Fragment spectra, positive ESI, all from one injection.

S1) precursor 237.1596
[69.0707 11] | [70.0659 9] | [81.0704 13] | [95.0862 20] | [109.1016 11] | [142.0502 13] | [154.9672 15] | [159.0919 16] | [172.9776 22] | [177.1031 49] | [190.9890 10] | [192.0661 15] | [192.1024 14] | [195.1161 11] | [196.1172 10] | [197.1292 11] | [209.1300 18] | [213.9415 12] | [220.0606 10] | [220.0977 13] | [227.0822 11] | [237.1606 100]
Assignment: Tentative composition C13H21N2O2+. RT 12.0 min.
Fragment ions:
  m/z 237.1606 C13H21N2O2+ precursor
  m/z 209.1300 C11H17N2O2+ (loss of C2H4)
  m/z 197.1292 C10H17N2O2+ (loss of C3H4)
  m/z 192.1024 C11H14NO2+ (loss of C2H7N)
  m/z 177.1031 C10H13N2O+ (loss of C3H8O)
  m/z 159.0919 C10H11N2+ (loss of C3H10O2)
  m/z 109.1016 C8H13+ (loss of C5H8N2O2)
  m/z 95.0862 C7H11+ (loss of C6H10N2O2)
  m/z 81.0704 C6H9+ (loss of C7H12N2O2)
  m/z 70.0659 C4H8N+ (loss of C9H13NO2)
  m/z 69.0707 C5H9+ (loss of C8H12N2O2)

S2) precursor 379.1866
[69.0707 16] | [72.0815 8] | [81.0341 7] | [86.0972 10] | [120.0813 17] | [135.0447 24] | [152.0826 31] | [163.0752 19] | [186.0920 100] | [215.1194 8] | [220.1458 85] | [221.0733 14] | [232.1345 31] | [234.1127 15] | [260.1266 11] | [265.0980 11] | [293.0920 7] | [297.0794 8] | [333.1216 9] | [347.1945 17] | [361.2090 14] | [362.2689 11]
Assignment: By mass alone: 152.0826 C7H10N3O+, 120.0813 C8H10N+, 86.0972 C5H12N+, 81.0341 C5H5O+, 72.0815 C4H10N+, 69.0707 C5H9+. Often a marker: 120.0813 (phenylalanine immonium); isomers are possible. RT 12.0 min.

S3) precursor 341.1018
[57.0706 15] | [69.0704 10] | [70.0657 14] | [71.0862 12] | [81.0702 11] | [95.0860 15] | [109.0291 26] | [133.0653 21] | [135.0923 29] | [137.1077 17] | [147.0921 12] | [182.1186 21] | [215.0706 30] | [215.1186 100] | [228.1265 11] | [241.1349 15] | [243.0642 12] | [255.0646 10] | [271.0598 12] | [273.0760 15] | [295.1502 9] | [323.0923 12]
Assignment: Losses from the precursor: H2O to 323.0923. By mass alone: 147.0921 C9H11N2+, 137.1077 C8H13N2+, 135.0923 C8H11N2+, 109.0291 C6H5O2+, 95.0860 C7H11+, 81.0702 C6H9+, 71.0862 C5H11+, 70.0657 C4H8N+, 69.0704 C5H9+, 57.0706 C4H9+. RT 12.0 min.

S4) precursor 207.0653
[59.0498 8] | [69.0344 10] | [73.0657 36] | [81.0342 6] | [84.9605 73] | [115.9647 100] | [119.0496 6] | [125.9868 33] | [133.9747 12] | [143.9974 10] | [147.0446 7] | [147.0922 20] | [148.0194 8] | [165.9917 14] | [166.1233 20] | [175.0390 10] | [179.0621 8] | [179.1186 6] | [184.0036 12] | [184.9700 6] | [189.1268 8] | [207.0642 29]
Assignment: Tentative composition C11H11O4+. Some main peaks are unassigned, so the spectrum may be mixed. RT 12.0 min.

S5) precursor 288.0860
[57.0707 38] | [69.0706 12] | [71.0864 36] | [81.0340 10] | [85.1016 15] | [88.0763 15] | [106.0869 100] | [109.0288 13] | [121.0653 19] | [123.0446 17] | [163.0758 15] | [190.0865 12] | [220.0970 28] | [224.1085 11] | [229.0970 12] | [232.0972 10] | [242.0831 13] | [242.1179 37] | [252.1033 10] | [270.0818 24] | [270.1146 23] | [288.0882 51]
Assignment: Tentative composition C15H14NO5+. RT 12.0 min.

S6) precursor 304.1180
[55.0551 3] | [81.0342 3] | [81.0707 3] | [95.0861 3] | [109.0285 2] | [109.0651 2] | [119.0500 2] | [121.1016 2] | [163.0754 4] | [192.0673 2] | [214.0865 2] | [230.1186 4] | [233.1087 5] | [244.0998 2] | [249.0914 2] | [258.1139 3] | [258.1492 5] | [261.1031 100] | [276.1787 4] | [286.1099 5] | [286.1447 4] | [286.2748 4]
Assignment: Tentative composition C16H18NO5+. This ion alone may not settle the call. Some main peaks are unassigned, so the spectrum may be mixed. RT 12.0 min.

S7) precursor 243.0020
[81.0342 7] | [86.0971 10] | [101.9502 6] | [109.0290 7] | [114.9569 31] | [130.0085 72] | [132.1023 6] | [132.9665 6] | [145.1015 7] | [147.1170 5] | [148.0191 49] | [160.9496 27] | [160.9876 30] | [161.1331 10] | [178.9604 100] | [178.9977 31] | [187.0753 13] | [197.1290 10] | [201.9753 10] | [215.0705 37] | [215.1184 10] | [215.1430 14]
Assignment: Unknown. RT 12.1 min.

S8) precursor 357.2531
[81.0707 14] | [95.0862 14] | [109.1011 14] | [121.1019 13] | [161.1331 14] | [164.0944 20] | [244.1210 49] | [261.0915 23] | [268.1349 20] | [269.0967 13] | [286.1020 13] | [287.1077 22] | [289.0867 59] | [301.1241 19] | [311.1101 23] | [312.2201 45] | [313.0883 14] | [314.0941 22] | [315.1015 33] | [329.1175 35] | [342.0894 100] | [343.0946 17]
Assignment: By mass alone: 161.1331 C12H17+, 121.1019 C9H13+, 109.1011 C8H13+, 95.0862 C7H11+, 81.0707 C6H9+. RT 12.1 min.

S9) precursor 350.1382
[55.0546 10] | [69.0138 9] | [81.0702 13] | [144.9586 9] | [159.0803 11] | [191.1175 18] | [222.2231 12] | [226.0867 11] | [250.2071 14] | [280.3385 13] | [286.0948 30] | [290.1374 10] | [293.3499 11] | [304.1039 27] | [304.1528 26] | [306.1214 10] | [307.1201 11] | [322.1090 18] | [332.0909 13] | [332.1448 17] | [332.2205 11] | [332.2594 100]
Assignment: Losses from the precursor: C2H4 to 322.1090. By mass alone: 81.0702 C6H9+, 55.0546 C4H7+. RT 12.1 min.

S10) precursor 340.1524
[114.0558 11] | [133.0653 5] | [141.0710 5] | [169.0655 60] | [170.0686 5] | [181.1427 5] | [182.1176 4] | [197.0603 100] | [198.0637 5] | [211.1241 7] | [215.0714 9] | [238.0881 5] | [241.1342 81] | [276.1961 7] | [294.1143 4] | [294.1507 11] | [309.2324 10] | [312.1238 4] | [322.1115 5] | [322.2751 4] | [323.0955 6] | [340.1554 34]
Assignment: Tentative composition C20H22NO4+. RT 12.1 min.
Fragment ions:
  m/z 340.1554 C20H22NO4+ precursor
  m/z 294.1507 C19H20NO2+ (loss of CH2O2)
  m/z 294.1143 C18H16NO3+ (loss of C2H6O)
  m/z 238.0881 C15H12NO2+ (loss of C5H10O2)
  m/z 215.0714 C13H11O3+ (loss of C7H11NO)
  m/z 197.0603 C13H9O2+ (loss of C7H13NO2)
  m/z 182.1176 C10H16NO2+ (loss of C10H6O2)
  m/z 169.0655 C12H9O+ (loss of C8H13NO3)
  m/z 141.0710 C11H9+ (loss of C9H13NO4)
  m/z 133.0653 C9H9O+
  m/z 114.0558 C5H8NO2+

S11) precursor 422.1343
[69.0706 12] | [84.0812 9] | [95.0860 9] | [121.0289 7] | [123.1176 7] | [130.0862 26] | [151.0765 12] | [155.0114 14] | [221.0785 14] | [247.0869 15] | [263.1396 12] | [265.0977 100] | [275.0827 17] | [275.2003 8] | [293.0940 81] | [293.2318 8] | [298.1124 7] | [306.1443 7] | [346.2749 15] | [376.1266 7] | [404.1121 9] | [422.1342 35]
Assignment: Losses from the precursor: C5H7NO3 to 293.0940. By mass alone: 151.0765 C9H11O2+, 123.1176 C9H15+, 95.0860 C7H11+, 84.0812 C5H10N+, 69.0706 C5H9+. RT 12.1 min.

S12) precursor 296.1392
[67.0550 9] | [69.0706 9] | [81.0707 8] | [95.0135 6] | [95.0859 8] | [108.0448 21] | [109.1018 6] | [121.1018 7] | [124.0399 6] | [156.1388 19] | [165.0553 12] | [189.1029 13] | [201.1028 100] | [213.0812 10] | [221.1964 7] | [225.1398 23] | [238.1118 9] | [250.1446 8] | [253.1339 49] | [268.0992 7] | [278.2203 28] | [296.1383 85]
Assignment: Ranked ion formulas (unconfirmed): C17H18N3O2+ (74% of fragment height). The first would be C17H17N3O2 as [M+H]+. If C17H18N3O2+: main product ions: 253.1339 C16H17N2O+, 225.1398 C15H17N2+, 201.1028 C12H13N2O+, 189.1029 C11H13N2O+, 124.0399 C6H6NO2+, 121.1018 C9H13+, 109.1018 C8H13+, 108.0448 C6H6NO+, 95.0859 C7H11+, 95.0135 C5H3O2+, 81.0707 C6H9+, 69.0706 C5H9+, 67.0550 C5H7+. Losses from the precursor: HNCO to 253.1339. RT 12.1 min.

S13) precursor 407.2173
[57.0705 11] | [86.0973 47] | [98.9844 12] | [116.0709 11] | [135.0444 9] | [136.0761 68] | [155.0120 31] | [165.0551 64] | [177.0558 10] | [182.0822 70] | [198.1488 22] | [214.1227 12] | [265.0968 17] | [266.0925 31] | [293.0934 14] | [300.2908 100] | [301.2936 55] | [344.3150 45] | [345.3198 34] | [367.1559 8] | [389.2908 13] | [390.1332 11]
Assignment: Tentative composition C21H31N2O6+. RT 12.1 min.

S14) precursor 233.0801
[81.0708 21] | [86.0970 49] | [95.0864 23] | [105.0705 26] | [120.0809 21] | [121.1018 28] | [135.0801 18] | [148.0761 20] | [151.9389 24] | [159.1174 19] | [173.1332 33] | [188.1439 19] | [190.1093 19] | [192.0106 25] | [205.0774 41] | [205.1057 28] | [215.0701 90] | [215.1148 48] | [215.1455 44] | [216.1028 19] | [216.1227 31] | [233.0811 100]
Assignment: Losses from the precursor: H2O to 215.0701. By mass alone: 121.1018 C9H13+, 105.0705 C8H9+, 95.0864 C7H11+, 86.0970 C5H12N+, 81.0708 C6H9+. Often a marker: 86.0970 (leucine or isoleucine immonium); isomers are possible. RT 12.1 min.

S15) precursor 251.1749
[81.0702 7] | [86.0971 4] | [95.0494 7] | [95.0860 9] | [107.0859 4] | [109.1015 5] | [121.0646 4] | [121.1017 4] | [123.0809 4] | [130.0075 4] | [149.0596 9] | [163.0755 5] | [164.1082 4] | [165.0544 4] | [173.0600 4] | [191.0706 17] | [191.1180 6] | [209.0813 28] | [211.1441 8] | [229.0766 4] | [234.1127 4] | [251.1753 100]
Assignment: By mass alone: 164.1082 C10H14NO+, 123.0809 C8H11O+, 121.1017 C9H13+, 109.1015 C8H13+, 107.0859 C8H11+, 95.0860 C7H11+, 95.0494 C6H7O+, 86.0971 C5H12N+, 81.0702 C6H9+. Often a marker: 86.0971 (leucine or isoleucine immonium); isomers are possible. RT 12.1 min.

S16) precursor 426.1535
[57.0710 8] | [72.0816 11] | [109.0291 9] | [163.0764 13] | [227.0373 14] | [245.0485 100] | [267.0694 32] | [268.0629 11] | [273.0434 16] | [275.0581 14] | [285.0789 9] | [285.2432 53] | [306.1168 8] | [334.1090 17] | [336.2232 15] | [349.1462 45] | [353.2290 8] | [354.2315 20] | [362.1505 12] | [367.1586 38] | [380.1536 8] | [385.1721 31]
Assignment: By mass alone: 109.0291 C6H5O2+, 72.0816 C4H10N+. RT 12.2 min.

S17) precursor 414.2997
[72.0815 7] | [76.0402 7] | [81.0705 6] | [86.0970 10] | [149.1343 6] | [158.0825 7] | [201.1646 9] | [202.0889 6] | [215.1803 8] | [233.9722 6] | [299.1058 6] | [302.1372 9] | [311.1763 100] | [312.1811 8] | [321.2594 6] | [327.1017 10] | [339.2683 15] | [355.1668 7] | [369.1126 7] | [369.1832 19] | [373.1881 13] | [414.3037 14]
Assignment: Losses from the precursor: C2H5NO2 to 339.2683. By mass alone: 158.0825 C7H12NO3+, 86.0970 C5H12N+, 81.0705 C6H9+, 76.0402 C2H6NO2+, 72.0815 C4H10N+. RT 12.2 min.

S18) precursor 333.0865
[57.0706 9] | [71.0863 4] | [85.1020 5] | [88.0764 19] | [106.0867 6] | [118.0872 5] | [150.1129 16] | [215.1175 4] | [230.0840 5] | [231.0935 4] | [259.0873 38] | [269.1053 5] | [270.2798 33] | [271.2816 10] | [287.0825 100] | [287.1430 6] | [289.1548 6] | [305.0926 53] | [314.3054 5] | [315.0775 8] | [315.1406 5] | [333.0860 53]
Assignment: Ranked ion formulas (unconfirmed): C19H13N2O4+ (63% of fragment height); C11H17N4O6S+ (68% of fragment height). The first would be C19H12N2O4 as [M+H]+. If C19H13N2O4+: main product ions: 315.0775 C19H11N2O3+, 305.0926 C18H13N2O3+, 287.0825 C18H11N2O2+, 259.0873 C17H11N2O+, 231.0935 C16H11N2+. Losses from the precursor: CO to 305.0926, CH2O2 to 287.0825, C2H2O3 to 259.0873. RT 12.2 min.

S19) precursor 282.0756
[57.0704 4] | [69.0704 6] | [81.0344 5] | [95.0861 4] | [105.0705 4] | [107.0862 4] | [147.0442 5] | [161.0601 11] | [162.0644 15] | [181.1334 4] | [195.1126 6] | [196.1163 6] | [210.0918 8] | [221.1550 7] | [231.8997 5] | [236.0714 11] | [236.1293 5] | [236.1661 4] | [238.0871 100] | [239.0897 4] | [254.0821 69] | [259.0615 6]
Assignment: Ion C16H12NO4+, likely [M+H]+ of C16H11NO4; structure open. RT 12.2 min.
Fragment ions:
  m/z 254.0821 C15H12NO3+ (loss of CO)
  m/z 238.0871 C15H12NO2+ (loss of CO2)
  m/z 236.0714 C15H10NO2+ (loss of CH2O2)
  m/z 210.0918 C14H12NO+ (loss of C2O3)
  m/z 161.0601 C10H9O2+ (loss of C6H3NO2)
  m/z 147.0442 C9H7O2+ (loss of C7H5NO2)
  m/z 81.0344 C5H5O+

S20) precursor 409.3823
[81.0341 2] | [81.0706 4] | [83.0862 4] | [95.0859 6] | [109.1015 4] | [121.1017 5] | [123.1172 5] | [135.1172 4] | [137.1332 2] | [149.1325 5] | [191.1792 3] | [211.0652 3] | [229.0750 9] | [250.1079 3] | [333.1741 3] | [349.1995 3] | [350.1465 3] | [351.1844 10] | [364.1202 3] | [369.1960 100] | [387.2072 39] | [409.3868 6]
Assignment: Tentative composition C30H49+. This spectrum alone may not be enough to confirm it. Some main peaks are unassigned, so the spectrum may be mixed. RT 12.2 min.

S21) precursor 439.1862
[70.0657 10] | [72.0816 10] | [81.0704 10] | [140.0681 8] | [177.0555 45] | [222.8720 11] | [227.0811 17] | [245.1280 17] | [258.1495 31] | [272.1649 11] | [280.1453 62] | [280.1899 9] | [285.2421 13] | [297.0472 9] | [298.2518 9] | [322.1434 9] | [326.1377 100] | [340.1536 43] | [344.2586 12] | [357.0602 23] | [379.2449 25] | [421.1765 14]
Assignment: Losses from the precursor: H2O to 421.1765. By mass alone: 81.0704 C6H9+, 72.0816 C4H10N+, 70.0657 C4H8N+. RT 12.2 min.

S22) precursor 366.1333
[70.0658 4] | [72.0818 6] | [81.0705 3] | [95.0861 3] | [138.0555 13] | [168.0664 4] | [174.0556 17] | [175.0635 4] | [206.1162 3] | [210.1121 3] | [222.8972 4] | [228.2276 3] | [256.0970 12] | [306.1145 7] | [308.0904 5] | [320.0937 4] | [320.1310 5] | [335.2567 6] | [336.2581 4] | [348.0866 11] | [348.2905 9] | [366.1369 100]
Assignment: Tentative composition C21H20NO5+. RT 12.3 min.
Fragment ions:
  m/z 366.1369 C21H20NO5+ precursor
  m/z 320.0937 C19H14NO4+ (loss of C2H6O)
  m/z 306.1145 C19H16NO3+ (loss of C2H4O2)
  m/z 256.0970 C15H14NO3+ (loss of C6H6O2)
  m/z 175.0635 C10H9NO2+•
  m/z 174.0556 C10H8NO2+ (loss of C11H12O3)
  m/z 168.0664 C8H10NO3+ (loss of C13H10O2)
  m/z 138.0555 C7H8NO2+
  m/z 95.0861 C7H11+
  m/z 81.0705 C6H9+
  m/z 72.0818 C4H10N+
  m/z 70.0658 C4H8N+

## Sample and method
Source given for the study: cereal vinegar sediment (food)
Instrument: Q Exactive HF-X
This injection: method: positive mode, HSS T3, Q Exactive HF-X; extract: 80% methanol; material: cereal vinegar sediment
Data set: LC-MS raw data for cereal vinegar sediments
Keywords: cereal vinegar sediment, LC-MS
